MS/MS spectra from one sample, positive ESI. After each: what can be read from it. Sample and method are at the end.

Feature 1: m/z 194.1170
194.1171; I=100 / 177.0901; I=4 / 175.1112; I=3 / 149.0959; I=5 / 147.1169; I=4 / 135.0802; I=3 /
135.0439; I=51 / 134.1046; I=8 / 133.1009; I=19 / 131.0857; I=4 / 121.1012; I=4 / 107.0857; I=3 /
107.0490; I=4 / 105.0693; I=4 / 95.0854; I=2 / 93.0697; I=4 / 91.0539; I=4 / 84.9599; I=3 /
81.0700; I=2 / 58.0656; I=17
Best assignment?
Ion formula C11H16NO2+; adduct and structure open. A better scan would help confirm this. (p = 0.93). RT = 2.6 min.
Peak assignments: 58.0656 = C3H8N+ | 81.0700 = C6H9+ | 91.0539 = C7H7+ | 93.0697 = C7H9+ | 95.0854 = C7H11+ (C4H5NO2 lost) | 105.0693 = C8H9+ (C3H7NO2 lost) | 107.0490 = C7H7O+ (C4H9NO lost) | 107.0857 = C8H11+ (C3H5NO2 lost) | 121.1012 = C9H13+ (C2H3NO2 lost) | 131.0857 = C10H11+ (CH5NO2 lost) | 133.1009 = C10H13+ (CH3NO2 lost) | 135.0439 = C8H7O2+ (C3H9N lost) | 135.0802 = C9H11O+ (C2H5NO lost) | 149.0959 = C10H13O+ (CH3NO lost) | 177.0901 = C11H13O2+ (NH3 lost) | 194.1171 = C11H16NO2+ precursor

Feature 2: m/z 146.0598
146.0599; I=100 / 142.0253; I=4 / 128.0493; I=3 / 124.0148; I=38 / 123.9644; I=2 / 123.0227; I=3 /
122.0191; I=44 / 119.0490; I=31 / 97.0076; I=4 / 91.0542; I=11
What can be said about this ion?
Ion formula C9H8NO+; adduct and structure open. RT = 2.6 min

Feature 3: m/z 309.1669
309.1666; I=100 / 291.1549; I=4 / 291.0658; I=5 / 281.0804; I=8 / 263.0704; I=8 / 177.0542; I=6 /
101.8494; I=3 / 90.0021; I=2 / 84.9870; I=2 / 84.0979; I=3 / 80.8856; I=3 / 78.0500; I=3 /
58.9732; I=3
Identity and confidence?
Ion formula C15H26NaO5+; adduct and structure open. This ion alone may not settle the call. RT = 2.6 min

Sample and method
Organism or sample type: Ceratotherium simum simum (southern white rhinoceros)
Acquired on: Q Exactive
Study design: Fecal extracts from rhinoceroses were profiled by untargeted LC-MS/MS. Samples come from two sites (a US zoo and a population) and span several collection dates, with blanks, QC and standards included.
Health: healthy
Sex: male
Material: feces
Method: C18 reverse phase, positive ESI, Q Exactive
Extract: methanol-water (1:1)
Title: SD Zoo - Rhino fecal samples 2019
Repository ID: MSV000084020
